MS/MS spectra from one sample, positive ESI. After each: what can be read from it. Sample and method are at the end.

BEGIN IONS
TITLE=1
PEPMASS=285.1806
87.0456 7
89.0602 100
90.0627 31
113.0229 5 C5H5O3+
133.0862 85
134.0915 26
135.0922 11
152.0554 8
155.9776 6
168.9833 6
177.1127 45
178.1020 10
179.1185 7
194.9201 5
195.1233 6
196.1292 6
197.1135 6
200.9153 7
207.0598 9
232.9386 7
239.1558 6
240.1511 12
262.9942 7
263.0502 13
266.2589 8
279.9527 5
283.1719 35
END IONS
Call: Ion formula probably C14H25N2O4+. This ion alone may not settle the call. Confidence 0.81. RT 2.4 min.

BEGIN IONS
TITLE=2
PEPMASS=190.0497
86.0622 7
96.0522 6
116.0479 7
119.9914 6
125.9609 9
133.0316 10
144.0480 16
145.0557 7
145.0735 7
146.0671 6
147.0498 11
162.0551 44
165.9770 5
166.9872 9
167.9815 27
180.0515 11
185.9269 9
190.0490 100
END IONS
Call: C10H8NO3+; most likely C10H7NO3 as [M+H]+. No structure assigned. RT 2.3 min.

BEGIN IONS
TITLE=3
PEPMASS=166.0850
84.9592 12
88.9530 2
102.9703 3
103.0524 11
120.0587 6
120.0812 100 C8H10N+ (CH2O2 lost)
121.0833 7
123.9592 2
131.0506 6
143.9983 2
149.0578 4
149.0808 3
152.9673 2
166.0859 21 precursor
END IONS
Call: Tentatively Phenylalanine, NC(Cc1ccccc1)C(=O)O (C9H11NO2, [M+H]+). A better scan would help confirm this. Confidence 0.56. RT 1.1 min.
Structure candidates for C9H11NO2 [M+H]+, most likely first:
56% Phenylalanine, NC(Cc1ccccc1)C(=O)O
44% something else

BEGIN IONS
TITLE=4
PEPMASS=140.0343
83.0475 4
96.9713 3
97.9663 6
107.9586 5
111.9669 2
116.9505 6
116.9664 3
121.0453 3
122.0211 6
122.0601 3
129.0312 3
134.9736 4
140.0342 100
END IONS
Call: Ion formula probably C6H6NO3+. RT 0.7 min.

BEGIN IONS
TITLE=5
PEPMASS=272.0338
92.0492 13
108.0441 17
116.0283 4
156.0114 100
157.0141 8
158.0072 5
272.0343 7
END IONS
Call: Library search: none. Ranked ion formulas (unconfirmed): C9H10N3O5S+ (score 0.86, explains 96%). If right, neutral C9H9N3O5S, [M+H]+. Assuming C9H10N3O5S+: main product ions: 158.0072 C5H4NO5+, 156.0114 C6H6NO2S+, 116.0283 C3H6N3S+, 108.0441 C6H6NO+, 92.0492 C6H6N+. RT 2.7 min.

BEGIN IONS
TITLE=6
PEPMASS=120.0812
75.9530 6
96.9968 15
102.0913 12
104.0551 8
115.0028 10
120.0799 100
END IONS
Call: Ion formula probably C8H10N+. A better scan would help confirm this. RT 1.0 min.

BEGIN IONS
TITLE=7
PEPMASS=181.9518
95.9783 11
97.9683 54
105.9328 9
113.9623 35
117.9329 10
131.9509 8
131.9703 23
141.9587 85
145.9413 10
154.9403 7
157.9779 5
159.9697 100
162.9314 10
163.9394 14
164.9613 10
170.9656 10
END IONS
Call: Likely inorganic or metal-containing ion. Confidence 0.80. RT 1.5 min.

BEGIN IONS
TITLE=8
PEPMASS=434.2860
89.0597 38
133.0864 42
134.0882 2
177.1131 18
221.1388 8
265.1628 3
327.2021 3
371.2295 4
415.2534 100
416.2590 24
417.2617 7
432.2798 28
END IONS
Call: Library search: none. No confident formula. By mass alone: 133.0864 C6H13O3+, 89.0597 C4H9O2+. RT 2.8 min.

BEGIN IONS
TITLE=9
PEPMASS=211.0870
85.0650 1
126.9425 1
133.0834 1
133.1007 1
135.1121 1
159.0923 1
168.0686 15 C11H8N2+•
175.0976 1
180.0687 1
183.0930 6
184.0939 1
195.0453 1
195.1214 1
196.0366 1
196.0615 4 C12H8N2O+•
197.0652 1
204.2046 1
205.0385 1
211.0865 100 precursor
END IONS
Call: C13H11N2O+; most likely C13H10N2O as [M+H]+. No structure assigned. A better scan would help confirm this. Confidence 0.88. RT 2.3 min.
Structure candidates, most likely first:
35% Pyocyanin, C[n+]1c2ccccc2nc2c([O-])cccc21 as [M+H]+
15% C[n+]1c2ccccc2nc2cc(O)ccc21 as [M]+
50% something else

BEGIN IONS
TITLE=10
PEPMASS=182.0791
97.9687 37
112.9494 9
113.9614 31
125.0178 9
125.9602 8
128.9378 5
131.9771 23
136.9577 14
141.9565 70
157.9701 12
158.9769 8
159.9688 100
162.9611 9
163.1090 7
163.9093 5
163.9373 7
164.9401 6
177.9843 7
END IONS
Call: Likely inorganic or metal-containing ion. Confidence 0.80. RT 1.3 min.

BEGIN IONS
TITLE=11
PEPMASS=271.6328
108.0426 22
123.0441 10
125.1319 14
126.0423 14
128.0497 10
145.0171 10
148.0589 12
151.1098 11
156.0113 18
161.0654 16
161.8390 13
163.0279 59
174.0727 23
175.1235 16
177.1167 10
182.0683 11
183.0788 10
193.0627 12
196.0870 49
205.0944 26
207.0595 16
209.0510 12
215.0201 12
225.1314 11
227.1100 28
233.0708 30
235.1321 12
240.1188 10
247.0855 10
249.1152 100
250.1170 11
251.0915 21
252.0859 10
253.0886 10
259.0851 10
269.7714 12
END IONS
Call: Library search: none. No confident formula. RT 3.0 min.

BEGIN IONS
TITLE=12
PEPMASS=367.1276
87.0427 7
104.9608 6
145.0168 4
146.0658 5
151.9628 4
168.0418 7
168.0868 3
175.1529 6
179.1741 6
188.1113 5
189.0414 4
207.0513 4
216.0835 6
225.0630 5
238.1157 4
251.0744 15
261.0684 4
263.0502 3
277.0979 15 C17H13N2O2+ (C3H6O3 lost)
278.0919 4
293.8408 3
294.0556 3
295.0982 4
299.0786 4
306.1809 3
321.1215 100 C19H17N2O3+ (CH2O2 lost)
322.1006 5
322.1321 16 C19H18N2O3+•
323.1325 6
346.8960 3
354.9354 4
365.1731 4
END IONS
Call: Ion formula probably C20H19N2O5+. A better scan would help confirm this. Confidence 0.75. RT 2.4 min.

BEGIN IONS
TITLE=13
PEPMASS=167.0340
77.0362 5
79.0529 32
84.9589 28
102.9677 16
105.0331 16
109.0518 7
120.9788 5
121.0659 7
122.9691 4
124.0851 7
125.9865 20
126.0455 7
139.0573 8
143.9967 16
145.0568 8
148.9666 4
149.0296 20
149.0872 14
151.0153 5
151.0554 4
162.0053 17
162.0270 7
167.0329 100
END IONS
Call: Ion formula probably C8H7O4+. RT 2.5 min.

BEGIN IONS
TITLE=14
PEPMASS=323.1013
100.9880 9
145.0189 11
150.0557 9
166.0267 11 C4H9NO4P+
178.9514 6
189.0517 6 C4H14O6P+
204.9885 8 C6H6O6P+
207.0514 13 C6H12N2O4P+
233.0683 29 C8H14N2O4P+ (C3H6O3 lost)
234.0659 6
239.0816 9
251.0770 23 C8H16N2O5P+ (C3H4O2 lost)
261.0438 6
274.0962 9
276.0662 9
277.0952 100 C10H18N2O5P+ (CH2O2 lost)
278.0912 10
279.2061 7
284.1894 12
303.1438 10
305.1511 6
306.0918 18
314.0489 9
317.8747 10
321.1475 17
323.1019 23 precursor
END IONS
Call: Tentatively CC(C)(C)c1onc(OCP(=O)(O)O)c1CC(N)C(=O)O (C11H19N2O7P, [M+H]+). A better scan would help confirm this. Confidence 0.66. RT 2.3 min.
Structure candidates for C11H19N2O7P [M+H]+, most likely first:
66% CC(C)(C)c1onc(OCP(=O)(O)O)c1CC(N)C(=O)O
34% something else

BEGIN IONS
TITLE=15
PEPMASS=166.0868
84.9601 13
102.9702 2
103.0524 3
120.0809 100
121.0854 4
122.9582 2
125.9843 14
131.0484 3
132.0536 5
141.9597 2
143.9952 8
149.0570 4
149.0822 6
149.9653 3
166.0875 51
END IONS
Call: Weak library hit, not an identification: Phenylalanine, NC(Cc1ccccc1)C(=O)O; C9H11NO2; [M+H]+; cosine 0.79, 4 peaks. Ranked ion formulas (unconfirmed): C9H12NO2+ (score 0.85, explains 34%). If right, neutral C9H11NO2, [M+H]+. Neutral losses: CH2O2 to 120.0809. By mass alone: 120.0809 C8H10N+. RT 1.0 min.

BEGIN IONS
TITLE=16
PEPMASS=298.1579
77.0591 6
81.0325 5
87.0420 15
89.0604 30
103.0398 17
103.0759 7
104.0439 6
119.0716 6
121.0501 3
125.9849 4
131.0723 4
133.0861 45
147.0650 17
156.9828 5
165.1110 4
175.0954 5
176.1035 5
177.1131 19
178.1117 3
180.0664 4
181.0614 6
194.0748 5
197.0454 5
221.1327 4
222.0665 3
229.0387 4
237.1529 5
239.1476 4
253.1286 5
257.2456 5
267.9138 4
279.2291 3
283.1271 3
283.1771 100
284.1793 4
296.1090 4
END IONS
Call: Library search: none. No confident formula. By mass alone: 103.0759 C5H11O2+, 89.0604 C4H9O2+, 77.0591 C3H9O2+. RT 2.5 min.

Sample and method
Organism: Homo sapiens
Acquired on: maXis
Study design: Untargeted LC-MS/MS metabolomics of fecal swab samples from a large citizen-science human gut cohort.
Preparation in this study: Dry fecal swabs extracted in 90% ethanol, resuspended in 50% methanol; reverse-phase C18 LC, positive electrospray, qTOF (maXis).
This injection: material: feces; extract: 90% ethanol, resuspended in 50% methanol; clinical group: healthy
Study: AmericanGut3K dataset
